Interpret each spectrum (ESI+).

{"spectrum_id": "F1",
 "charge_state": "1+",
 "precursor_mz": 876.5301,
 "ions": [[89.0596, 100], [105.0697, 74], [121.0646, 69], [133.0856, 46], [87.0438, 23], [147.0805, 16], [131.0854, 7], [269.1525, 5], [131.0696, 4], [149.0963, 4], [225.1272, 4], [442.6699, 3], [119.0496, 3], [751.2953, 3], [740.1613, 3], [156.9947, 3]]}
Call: Ion C44H78NO16+, likely [M+NH4]+ of C44H74O16; structure open. (p = 0.74). It comes off at 7.7 min.
Annotated peaks: 87.0438: C4H7O2+; 89.0596: C4H9O2+; 105.0697: C8H9+; 121.0646: C8H9O+; 131.0696: C6H11O3+; 131.0854: C10H11+; 133.0856: C6H13O3+; 147.0805: C10H11O+; 149.0963: C10H13O+; 269.1525: C18H21O2+

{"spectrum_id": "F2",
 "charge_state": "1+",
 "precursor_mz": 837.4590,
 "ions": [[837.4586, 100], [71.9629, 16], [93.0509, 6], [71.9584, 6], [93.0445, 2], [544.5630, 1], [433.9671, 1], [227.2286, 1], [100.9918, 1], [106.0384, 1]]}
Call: Tentative composition C42H70NaO15+. Another ion of the same compound would help confirm this. It comes off at 7.8 min.

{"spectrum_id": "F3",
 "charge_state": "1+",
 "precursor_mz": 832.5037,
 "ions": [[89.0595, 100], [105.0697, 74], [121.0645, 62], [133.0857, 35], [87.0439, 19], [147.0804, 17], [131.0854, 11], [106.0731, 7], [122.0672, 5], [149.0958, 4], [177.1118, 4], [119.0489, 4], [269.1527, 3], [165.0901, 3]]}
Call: Ion C42H74NO15+, likely [M+NH4]+ of C42H70O15; structure open. (p = 0.81). It comes off at 7.8 min.
Annotated peaks: 87.0439: C4H7O2+; 89.0595: C4H9O2+; 105.0697: C8H9+; 121.0645: C8H9O+; 131.0854: C10H11+; 133.0857: C6H13O3+; 147.0804: C10H11O+; 149.0958: C10H13O+

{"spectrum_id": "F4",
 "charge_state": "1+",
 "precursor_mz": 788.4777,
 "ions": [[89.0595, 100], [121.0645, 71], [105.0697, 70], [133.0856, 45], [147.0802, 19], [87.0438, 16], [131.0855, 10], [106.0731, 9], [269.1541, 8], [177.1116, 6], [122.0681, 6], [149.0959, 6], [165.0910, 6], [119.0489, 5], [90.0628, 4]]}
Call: Ion C40H70NO14+, likely [M+NH4]+ of C40H66O14; structure open. (p = 0.80). It comes off at 7.8 min.
Annotated peaks: 87.0438: C4H7O2+; 89.0595: C4H9O2+; 105.0697: C8H9+; 119.0489: C8H7O+; 121.0645: C8H9O+; 131.0855: C10H11+; 133.0856: C6H13O3+; 147.0802: C10H11O+; 149.0959: C10H13O+; 165.0910: C10H13O2+; 177.1116: C8H17O4+

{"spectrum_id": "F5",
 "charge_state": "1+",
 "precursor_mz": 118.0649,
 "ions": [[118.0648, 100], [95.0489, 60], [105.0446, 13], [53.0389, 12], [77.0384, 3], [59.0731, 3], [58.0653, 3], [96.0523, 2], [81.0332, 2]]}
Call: Tentative composition C8H8N+. It comes off at 7.8 min.

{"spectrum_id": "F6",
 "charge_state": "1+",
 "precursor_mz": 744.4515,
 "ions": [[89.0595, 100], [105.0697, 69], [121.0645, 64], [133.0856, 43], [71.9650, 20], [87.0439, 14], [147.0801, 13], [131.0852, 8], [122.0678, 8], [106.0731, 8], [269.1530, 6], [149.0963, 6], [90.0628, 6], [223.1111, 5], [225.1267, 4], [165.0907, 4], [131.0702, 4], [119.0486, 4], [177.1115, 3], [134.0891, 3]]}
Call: Ion C38H66NO13+, likely [M+NH4]+ of C38H62O13; structure open. (p = 0.87). It comes off at 7.8 min.
Annotated peaks: 87.0439: C4H7O2+; 89.0595: C4H9O2+; 105.0697: C8H9+; 121.0645: C8H9O+; 131.0852: C10H11+; 133.0856: C6H13O3+; 147.0801: C10H11O+; 149.0963: C10H13O+; 223.1111: C16H15O+; 225.1267: C16H17O+; 269.1530: C18H21O2+

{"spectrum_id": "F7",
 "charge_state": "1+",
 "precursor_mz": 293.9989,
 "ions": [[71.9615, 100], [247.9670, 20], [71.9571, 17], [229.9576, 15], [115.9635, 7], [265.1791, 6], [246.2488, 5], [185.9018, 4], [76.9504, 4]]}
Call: Likely inorganic or metal-containing ion. (p = 0.65). It comes off at 7.8 min.

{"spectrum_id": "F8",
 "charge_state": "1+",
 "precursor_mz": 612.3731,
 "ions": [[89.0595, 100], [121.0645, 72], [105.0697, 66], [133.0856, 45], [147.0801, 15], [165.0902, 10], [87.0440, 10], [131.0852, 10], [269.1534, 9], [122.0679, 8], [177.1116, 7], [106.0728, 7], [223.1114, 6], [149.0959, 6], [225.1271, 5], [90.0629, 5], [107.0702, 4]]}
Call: Ion C32H54NO10+, likely [M+NH4]+ of C32H50O10; structure open. (p = 0.89). It comes off at 7.8 min.
Ranked candidates for C32H50O10 [M+NH4]+: CC(c1ccccc1)c1ccc(OCCOCCOCCOCCOCCOCCOCCOCCOCCO)cc1 (in silico): 0.09; OCCOCCOCCOCCOCCOCCOCCOCCOCCOc1ccccc1CCc1ccccc1 (in silico): 0.03; none of these: 0.88
Annotated peaks: 87.0440: C4H7O2+; 89.0595: C4H9O2+; 105.0697: C8H9+; 121.0645: C8H9O+; 131.0852: C10H11+; 133.0856: C6H13O3+; 147.0801: C10H11O+; 149.0959: C10H13O+; 165.0902: C10H13O2+; 177.1116: C8H17O4+; 223.1114: C16H15O+; 225.1271: C16H17O+; 269.1534: C18H21O2+

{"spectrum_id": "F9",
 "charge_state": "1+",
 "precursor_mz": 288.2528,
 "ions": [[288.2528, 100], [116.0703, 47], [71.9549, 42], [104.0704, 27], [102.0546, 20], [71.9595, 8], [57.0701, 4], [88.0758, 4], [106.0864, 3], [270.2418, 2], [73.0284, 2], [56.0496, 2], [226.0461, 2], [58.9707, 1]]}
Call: Ion C16H34NO3+, likely [M+H]+ of C16H33NO3; structure open. (p = 0.87). It comes off at 7.8 min.
Annotated peaks: 56.0496: C3H6N+; 57.0701: C4H9+; 73.0284: C3H5O2+; 88.0758: C4H10NO+; 102.0546: C4H8NO2+; 104.0704: C4H10NO2+; 106.0864: C4H12NO2+; 116.0703: C5H10NO2+; 270.2418: C16H32NO2+; 288.2528: precursor

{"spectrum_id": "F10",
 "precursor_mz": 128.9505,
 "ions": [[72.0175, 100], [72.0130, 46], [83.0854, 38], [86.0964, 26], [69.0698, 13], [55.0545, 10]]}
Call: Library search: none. No confident formula. It comes off at 7.8 min.

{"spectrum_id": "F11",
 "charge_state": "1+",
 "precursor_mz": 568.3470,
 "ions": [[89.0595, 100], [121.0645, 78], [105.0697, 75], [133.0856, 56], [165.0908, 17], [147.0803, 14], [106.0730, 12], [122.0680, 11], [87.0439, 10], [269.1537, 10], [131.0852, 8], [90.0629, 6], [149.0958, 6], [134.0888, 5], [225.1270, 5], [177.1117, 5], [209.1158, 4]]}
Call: Ion C30H50NO9+, likely [M+NH4]+ of C30H46O9; structure open. (p = 0.87). It comes off at 7.8 min.
Ranked candidates for C30H46O9 [M+NH4]+: CC(c1ccccc1)c1ccc(OCCOCCOCCOCCOCCOCCOCCOCCO)cc1 (in silico): 0.10; none of these: 0.90
Annotated peaks: 87.0439: C4H7O2+; 89.0595: C4H9O2+; 105.0697: C8H9+; 121.0645: C8H9O+; 131.0852: C10H11+; 133.0856: C6H13O3+; 147.0803: C10H11O+; 149.0958: C10H13O+; 165.0908: C10H13O2+; 177.1117: C8H17O4+; 209.1158: C12H17O3+; 225.1270: C16H17O+

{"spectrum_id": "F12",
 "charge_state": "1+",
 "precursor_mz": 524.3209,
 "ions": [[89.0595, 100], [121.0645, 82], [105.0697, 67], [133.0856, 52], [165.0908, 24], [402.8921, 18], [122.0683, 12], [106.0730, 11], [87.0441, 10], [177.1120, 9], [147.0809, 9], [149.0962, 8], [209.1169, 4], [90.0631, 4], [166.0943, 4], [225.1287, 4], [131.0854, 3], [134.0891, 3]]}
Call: Tentative composition C28H46NO8+. (p = 0.57). It comes off at 7.9 min.
Annotated peaks: 87.0441: C4H7O2+; 105.0697: C8H9+; 121.0645: C8H9O+; 147.0809: C10H11O+; 149.0962: C10H13O+; 165.0908: C10H13O2+; 209.1169: C12H17O3+

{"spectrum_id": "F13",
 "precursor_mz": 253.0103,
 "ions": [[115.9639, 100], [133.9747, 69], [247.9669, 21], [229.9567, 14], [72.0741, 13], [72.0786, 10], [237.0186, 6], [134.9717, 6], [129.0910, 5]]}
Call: Likely inorganic or metal-containing ion. (p = 0.80). It comes off at 7.9 min.

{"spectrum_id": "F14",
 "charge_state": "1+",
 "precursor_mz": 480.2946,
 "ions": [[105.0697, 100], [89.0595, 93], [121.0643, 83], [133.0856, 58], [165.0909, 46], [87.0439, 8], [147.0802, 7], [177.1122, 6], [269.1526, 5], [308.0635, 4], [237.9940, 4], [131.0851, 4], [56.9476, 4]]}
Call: Ion C26H42NO7+, likely [M+NH4]+ of C26H38O7; structure open. (p = 0.83). It comes off at 7.9 min.
Annotated peaks: 87.0439: C4H7O2+; 105.0697: C8H9+; 121.0643: C8H9O+; 147.0802: C10H11O+; 165.0909: C10H13O2+

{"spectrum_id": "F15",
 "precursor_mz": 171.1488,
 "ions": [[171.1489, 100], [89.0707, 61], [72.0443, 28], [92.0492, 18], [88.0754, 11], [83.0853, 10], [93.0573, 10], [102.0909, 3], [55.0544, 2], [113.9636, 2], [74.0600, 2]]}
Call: Ion C9H19N2O+, likely [M+H]+ of C9H18N2O; structure open. (p = 0.87). It comes off at 7.9 min.
Ranked candidates for C9H18N2O [M+H]+: 3-Cyclohexyl-1,1-dimethylurea, CN(C)C(=O)NC1CCCCC1: 0.35; none of these: 0.65
Annotated peaks: 72.0443: C3H6NO+; 83.0853: C6H11+; 88.0754: C4H10NO+; 89.0707: C3H9N2O+; 92.0492: C6H6N+; 93.0573: C6H7N+•; 102.0909: C5H12NO+; 171.1489: precursor

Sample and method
Source: Staphylococcus aureus
Instrument: Q Exactive Plus
Sample: strain: SA113; extract: trypsin digest in MeOH/H2O 1:1; material: purified lipoprotein Lpl1 tryptic digest
Project: Staphylococcus aureus lipopeptides
Keywords: Staphylococcus aureus, lipopeptides, septic arthritis
MassIVE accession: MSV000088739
